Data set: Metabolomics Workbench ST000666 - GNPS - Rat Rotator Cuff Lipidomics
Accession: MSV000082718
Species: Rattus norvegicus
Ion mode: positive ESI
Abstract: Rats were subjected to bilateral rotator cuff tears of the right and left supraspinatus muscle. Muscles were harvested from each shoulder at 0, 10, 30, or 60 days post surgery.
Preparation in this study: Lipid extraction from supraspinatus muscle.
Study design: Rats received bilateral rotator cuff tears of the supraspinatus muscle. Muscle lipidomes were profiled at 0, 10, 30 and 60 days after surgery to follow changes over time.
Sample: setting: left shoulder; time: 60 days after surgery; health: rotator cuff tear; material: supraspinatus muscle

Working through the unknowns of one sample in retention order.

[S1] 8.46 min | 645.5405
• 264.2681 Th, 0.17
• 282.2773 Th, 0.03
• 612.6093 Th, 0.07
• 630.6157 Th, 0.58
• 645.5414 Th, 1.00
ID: Composition C39H74NaO5+; not identified further. This ion alone may not settle the call.

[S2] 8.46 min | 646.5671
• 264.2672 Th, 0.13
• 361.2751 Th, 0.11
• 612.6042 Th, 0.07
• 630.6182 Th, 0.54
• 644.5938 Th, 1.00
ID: Reads as inorganic or metal-containing ion. Confidence 0.80.

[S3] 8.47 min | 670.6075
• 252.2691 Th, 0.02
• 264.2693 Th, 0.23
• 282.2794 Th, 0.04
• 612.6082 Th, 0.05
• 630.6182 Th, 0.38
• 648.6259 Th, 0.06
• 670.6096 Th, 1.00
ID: Tentatively the lipid Cer 42:2;O2 (C42H81NO3, [M+Na]+). Confidence 0.56.
Peak assignments: 252.2691: C17H34N+; 264.2693: C18H34N+; 282.2794: C18H36NO+; 670.6096: C42H81NNaO3+ precursor

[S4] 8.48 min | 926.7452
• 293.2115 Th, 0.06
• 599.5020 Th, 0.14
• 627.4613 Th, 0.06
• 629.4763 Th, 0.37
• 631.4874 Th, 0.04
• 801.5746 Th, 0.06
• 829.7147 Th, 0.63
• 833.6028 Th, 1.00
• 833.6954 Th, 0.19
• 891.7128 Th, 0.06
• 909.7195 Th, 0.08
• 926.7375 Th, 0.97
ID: Composition C57H100NO8+; not identified further. This scan alone may not settle the call. Confidence 0.91.
Peak assignments: 293.2115: C18H29O3+; 599.5020: C39H67O4+; 627.4613: C39H63O6+; 629.4763: C39H65O6+; 829.7147: C52H95NO6+•; 833.6954: C54H91NO5+•; 891.7128: C57H95O7+ loss of H2O + NH3; 909.7195: C57H97O8+ loss of NH3; 926.7375: C57H100NO8+ precursor

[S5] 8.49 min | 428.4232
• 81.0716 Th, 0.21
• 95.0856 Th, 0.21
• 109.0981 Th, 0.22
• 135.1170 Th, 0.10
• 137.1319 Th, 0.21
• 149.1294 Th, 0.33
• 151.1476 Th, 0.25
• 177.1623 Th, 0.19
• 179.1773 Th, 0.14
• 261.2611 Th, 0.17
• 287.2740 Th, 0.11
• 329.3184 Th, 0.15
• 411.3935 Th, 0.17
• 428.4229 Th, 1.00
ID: Low-mass fragments fit 151.1476 C11H19+, 137.1319 C10H17+, 135.1170 C10H15+, 95.0856 C7H11+. Formula: undetermined. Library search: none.

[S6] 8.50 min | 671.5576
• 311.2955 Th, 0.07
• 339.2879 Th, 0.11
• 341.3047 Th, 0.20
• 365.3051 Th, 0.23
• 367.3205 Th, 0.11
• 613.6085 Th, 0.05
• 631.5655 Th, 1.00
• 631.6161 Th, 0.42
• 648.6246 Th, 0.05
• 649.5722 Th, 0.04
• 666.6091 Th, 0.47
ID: Ion formula probably C41H76NaO5+. Confidence 0.54.
Peak assignments: 311.2955: C20H39O2+; 341.3047: C21H41O3+

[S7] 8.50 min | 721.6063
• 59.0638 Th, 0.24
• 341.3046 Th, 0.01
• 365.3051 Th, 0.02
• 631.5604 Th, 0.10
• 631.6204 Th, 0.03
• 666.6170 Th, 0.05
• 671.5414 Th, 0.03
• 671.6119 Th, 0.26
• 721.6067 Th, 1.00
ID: Composition C43H81N2O6+; not identified further. This ion alone may not settle the call.

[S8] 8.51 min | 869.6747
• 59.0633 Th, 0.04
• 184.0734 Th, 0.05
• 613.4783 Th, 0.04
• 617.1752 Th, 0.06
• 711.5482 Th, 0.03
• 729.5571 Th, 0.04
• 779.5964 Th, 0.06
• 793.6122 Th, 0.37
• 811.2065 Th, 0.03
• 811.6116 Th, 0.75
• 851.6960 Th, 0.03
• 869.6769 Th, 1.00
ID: Ion formula probably C49H94N2O8P+. This ion alone may not settle the call. Confidence 0.63.
Peak assignments: 184.0734: C5H15NO4P+; 729.5571: C40H78N2O7P+; 779.5964: C46H84O7P+ loss of C3H10N2O; 793.6122: C47H86O7P+ loss of C2H8N2O; 811.6116: C46H86NO8P+•; 869.6769: C49H94N2O8P+ precursor

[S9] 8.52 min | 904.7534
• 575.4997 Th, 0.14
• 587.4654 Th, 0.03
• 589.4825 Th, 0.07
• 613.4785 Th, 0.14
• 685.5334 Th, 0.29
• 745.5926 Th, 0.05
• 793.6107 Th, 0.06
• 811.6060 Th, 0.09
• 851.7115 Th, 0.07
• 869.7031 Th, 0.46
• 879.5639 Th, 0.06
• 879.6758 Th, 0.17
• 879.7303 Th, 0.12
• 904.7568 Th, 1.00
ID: Ion formula probably C55H102NO8+. This scan alone may not settle the call.

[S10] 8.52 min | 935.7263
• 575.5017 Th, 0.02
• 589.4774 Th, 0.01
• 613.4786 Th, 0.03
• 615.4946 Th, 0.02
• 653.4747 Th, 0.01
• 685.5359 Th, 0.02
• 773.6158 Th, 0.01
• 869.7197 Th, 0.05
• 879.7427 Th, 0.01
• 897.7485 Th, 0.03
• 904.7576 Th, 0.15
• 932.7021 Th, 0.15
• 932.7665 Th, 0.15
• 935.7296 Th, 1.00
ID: Composition C57H100NaO8+; not identified further. This ion alone may not settle the call.

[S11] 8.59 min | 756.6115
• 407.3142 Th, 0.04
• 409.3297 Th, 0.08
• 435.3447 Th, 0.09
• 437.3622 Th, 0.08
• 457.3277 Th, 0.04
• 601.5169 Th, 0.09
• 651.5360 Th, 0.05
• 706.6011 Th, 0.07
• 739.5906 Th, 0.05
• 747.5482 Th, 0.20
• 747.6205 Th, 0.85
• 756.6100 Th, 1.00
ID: Ion formula probably C47H82NO6+. This scan alone may not settle the call.

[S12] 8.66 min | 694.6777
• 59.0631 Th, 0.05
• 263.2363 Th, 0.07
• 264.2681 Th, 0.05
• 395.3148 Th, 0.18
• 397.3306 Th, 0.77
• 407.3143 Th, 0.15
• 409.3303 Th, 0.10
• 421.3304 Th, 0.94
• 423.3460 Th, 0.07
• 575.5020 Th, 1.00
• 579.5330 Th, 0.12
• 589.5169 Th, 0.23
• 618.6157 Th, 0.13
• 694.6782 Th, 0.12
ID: Reads as inorganic or metal-containing ion. This scan alone may not settle the call. Confidence 0.74.

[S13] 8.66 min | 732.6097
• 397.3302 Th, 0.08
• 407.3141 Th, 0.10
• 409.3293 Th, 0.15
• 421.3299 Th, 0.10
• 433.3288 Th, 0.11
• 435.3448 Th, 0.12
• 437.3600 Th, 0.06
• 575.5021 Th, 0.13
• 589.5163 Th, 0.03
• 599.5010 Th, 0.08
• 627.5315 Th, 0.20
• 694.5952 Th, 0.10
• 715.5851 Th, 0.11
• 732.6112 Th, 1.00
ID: Ion formula probably C45H82NO6+. This scan alone may not settle the call. Confidence 0.83.
Peak assignments: 397.3302: C24H45O4+; 407.3141: C25H43O4+; 409.3293: C25H45O4+; 421.3299: C26H45O4+; 433.3288: C27H45O4+; 435.3448: C27H47O4+; 437.3600: C27H49O4+; 575.5021: C37H67O4+; 589.5163: C38H69O4+; 599.5010: C39H67O4+; 627.5315: C41H71O4+; 694.5952: C42H80NO6+ loss of C3H2; 715.5851: C45H79O6+ loss of NH3; 732.6112: C45H82NO6+ precursor

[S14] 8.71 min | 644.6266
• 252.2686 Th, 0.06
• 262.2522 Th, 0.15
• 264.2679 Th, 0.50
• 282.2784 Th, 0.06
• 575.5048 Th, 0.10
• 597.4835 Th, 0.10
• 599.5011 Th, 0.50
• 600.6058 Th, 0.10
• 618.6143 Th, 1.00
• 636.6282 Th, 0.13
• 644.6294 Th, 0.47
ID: Ion formula probably C43H82NO2+. Confidence 0.68.
Peak assignments: 252.2686: C17H34N+; 262.2522: C18H32N+; 264.2679: C18H34N+; 282.2784: C18H36NO+; 600.6058: C41H78NO+ loss of C2H4O; 618.6143: C41H80NO2+ loss of C2H2; 644.6294: C43H82NO2+ precursor

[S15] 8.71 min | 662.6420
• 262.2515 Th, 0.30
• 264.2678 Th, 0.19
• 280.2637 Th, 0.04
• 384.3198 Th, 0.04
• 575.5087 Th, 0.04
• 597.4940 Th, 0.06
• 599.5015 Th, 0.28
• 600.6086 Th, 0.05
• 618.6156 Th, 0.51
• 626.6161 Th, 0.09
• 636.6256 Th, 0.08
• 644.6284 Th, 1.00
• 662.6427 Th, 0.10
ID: Composition C43H84NO3+; not identified further. This scan alone may not settle the call.

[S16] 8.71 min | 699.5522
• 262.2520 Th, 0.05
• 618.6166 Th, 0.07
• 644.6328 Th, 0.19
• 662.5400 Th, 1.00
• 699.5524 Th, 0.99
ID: Reads as inorganic or metal-containing ion. Confidence 0.80.

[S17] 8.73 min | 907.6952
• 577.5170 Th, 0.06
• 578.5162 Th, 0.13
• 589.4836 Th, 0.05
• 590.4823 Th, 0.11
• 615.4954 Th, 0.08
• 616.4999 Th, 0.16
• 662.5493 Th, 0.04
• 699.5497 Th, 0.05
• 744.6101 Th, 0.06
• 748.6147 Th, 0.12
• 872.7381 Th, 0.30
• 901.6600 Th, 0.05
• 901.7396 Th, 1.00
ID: Composition C55H96NaO8+; not identified further. This ion alone may not settle the call.

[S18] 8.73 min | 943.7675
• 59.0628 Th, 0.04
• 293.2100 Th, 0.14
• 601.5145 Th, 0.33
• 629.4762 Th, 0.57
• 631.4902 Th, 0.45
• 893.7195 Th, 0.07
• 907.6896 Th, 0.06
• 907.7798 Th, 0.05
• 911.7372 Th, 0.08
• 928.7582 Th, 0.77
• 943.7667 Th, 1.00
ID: Ion formula probably C57H103N2O8+. This ion alone may not settle the call. Confidence 0.82.
Peak assignments: 293.2100: C18H29O3+; 601.5145: C34H69N2O6+; 943.7667: C57H103N2O8+ precursor

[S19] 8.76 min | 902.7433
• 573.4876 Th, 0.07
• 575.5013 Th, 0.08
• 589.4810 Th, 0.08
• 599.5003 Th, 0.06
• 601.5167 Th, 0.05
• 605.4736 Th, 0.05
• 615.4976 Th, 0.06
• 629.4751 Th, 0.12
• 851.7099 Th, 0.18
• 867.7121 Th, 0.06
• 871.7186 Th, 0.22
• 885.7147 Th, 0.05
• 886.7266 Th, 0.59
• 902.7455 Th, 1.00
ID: Ion formula probably C55H100NO8+.
Peak assignments: 573.4876: C37H65O4+; 575.5013: C37H67O4+; 589.4810: C37H65O5+; 599.5003: C39H67O4+; 601.5167: C39H69O4+; 605.4736: C37H65O6+; 615.4976: C39H67O5+; 629.4751: C39H65O6+; 867.7121: C55H95O7+ loss of H2O + NH3; 885.7147: C55H97O8+ loss of NH3; 886.7266: C55H98O8+•; 902.7455: C55H100NO8+ precursor

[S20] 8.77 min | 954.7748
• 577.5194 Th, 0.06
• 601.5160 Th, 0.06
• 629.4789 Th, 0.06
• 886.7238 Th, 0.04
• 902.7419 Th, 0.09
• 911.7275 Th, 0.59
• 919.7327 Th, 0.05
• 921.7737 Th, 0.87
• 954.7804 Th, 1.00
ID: Ion formula probably C59H104NO8+. This scan alone may not settle the call.

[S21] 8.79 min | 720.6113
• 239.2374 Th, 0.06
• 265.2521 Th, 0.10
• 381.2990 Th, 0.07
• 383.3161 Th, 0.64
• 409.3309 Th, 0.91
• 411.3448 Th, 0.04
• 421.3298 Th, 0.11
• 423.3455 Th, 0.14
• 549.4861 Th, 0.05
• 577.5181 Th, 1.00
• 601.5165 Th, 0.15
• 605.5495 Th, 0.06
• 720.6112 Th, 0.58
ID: Ion formula probably C44H82NO6+.
Peak assignments: 239.2374: C16H31O+; 265.2521: C18H33O+; 381.2990: C23H41O4+; 383.3161: C23H43O4+; 409.3309: C25H45O4+; 411.3448: C25H47O4+; 421.3298: C26H45O4+; 423.3455: C26H47O4+; 549.4861: C35H65O4+; 577.5181: C37H69O4+; 601.5165: C39H69O4+; 605.5495: C39H73O4+; 720.6112: C44H82NO6+ precursor

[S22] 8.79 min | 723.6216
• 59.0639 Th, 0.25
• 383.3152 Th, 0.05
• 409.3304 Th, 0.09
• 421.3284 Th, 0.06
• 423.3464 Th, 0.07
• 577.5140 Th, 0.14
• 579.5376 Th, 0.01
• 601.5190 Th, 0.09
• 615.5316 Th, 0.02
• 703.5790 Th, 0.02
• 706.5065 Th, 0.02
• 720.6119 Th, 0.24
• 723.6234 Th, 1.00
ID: Ion formula probably C43H83N2O6+. This ion alone may not settle the call. Confidence 0.65.
Peak assignments: 383.3152: C23H43O4+; 409.3304: C25H45O4+; 423.3464: C26H47O4+; 577.5140: C32H69N2O6+; 601.5190: C34H69N2O6+; 723.6234: C43H83N2O6+ precursor

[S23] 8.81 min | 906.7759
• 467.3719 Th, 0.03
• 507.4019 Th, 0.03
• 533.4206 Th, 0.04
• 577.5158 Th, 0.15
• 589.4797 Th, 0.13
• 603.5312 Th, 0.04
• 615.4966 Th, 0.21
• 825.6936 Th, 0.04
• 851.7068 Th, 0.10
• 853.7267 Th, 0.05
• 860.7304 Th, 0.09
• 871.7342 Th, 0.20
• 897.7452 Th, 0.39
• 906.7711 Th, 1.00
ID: Ion formula probably C55H104NO8+.

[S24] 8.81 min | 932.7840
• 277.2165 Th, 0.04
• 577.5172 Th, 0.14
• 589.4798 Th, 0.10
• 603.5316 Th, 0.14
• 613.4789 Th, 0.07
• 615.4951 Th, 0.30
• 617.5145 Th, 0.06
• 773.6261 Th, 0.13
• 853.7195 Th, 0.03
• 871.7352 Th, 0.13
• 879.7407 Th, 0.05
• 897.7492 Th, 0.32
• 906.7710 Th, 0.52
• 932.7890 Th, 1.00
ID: Composition C57H106NO8+; not identified further. Class: Glycerolipids. This scan alone may not settle the call. Confidence 0.96.
Peak assignments: 277.2165: C18H29O2+; 577.5172: C37H69O4+; 589.4798: C37H65O5+; 603.5316: C39H71O4+; 615.4951: C39H67O5+; 617.5145: C39H69O5+; 773.6261: C48H85O7+; 871.7352: C55H99O7+ loss of C2H7NO; 879.7407: C57H99O6+ loss of 2 H2O + NH3; 897.7492: C57H101O7+ loss of H2O + NH3; 906.7710: C55H104NO8+ loss of C2H2; 932.7890: C57H106NO8+ precursor

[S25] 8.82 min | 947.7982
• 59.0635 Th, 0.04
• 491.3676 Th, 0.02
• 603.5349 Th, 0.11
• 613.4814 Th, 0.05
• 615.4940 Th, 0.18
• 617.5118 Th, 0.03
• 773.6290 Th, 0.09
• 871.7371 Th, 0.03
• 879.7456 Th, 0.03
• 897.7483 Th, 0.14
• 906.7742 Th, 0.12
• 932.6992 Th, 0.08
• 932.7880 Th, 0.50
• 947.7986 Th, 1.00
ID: Ion formula probably C57H107N2O8+. This ion alone may not settle the call.

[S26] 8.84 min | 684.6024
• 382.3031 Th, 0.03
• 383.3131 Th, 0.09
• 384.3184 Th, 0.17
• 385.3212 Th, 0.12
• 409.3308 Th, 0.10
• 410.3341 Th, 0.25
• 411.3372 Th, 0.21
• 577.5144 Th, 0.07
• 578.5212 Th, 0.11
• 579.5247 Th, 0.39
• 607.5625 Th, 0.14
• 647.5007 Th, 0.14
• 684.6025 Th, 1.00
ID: Ion formula probably C41H80NO6+. What was isolated is the M+2 isotope of that ion. Confidence 0.64.

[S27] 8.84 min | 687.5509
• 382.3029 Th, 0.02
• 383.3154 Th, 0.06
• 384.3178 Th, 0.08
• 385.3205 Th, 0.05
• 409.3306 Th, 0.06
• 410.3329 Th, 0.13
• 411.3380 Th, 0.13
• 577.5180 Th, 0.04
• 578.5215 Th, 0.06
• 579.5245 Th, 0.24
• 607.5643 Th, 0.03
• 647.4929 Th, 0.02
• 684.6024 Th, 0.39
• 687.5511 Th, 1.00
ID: Ion formula probably C41H76NaO6+. This scan alone may not settle the call.

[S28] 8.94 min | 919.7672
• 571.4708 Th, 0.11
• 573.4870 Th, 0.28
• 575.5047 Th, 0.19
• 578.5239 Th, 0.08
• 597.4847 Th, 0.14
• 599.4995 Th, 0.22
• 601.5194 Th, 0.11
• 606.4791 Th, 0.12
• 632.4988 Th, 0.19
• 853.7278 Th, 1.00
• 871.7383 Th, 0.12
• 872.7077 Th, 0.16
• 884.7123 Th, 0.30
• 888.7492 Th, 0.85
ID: Ion formula probably C58H104NaO6+.
Peak assignments: 888.7492: C57H101NaO5+•

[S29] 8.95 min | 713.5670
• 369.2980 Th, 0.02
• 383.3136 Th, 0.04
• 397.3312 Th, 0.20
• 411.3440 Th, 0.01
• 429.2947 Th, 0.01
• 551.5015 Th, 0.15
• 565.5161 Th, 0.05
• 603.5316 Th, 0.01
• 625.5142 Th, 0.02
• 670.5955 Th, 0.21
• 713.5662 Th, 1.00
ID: Composition C43H78NaO6+; not identified further. This ion alone may not settle the call. Confidence 0.97.
Peak assignments: 411.3440: C23H48NaO4+; 429.2947: C25H42NaO4+; 625.5142: C39H70NaO4+ loss of C4H8O2; 713.5662: C43H78NaO6+ precursor
